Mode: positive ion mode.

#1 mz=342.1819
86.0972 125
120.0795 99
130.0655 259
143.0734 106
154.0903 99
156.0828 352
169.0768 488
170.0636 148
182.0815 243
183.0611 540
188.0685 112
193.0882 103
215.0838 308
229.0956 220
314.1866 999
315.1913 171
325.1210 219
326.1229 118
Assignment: Neutral losses: CO to 314.1866. C19H24N3O3+; most likely C19H23N3O3 as [M+H]+. No structure assigned. A better scan would help confirm this. Confidence 0.91. It comes off at 2.9 min.

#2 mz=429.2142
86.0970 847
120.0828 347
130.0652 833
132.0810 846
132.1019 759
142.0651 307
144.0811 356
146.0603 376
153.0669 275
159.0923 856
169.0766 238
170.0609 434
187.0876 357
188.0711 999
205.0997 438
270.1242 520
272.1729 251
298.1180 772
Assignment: C22H29N4O5+; most likely C22H28N4O5 as [M+H]+. No structure assigned. Confidence 0.81. It comes off at 2.9 min.

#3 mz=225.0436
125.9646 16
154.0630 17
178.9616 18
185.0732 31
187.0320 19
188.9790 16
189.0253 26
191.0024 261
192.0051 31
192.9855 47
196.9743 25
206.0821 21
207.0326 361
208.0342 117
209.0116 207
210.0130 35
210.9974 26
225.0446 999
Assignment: Best ion formula, uncertain: C16H5N2+. Possibly formed in the source. It comes off at 2.9 min.

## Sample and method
Organism or sample type: Eggerthella lenta
Instrument: maXis
Preparation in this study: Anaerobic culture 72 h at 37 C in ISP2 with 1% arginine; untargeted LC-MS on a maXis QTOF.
Sample metadata: time: 72 h; method: maXis; strain: 22C; setting: anaerobic, 37 C; medium: ISP2 with 1% arginine
Title: UCSF E lenta cultures of 30 isolates
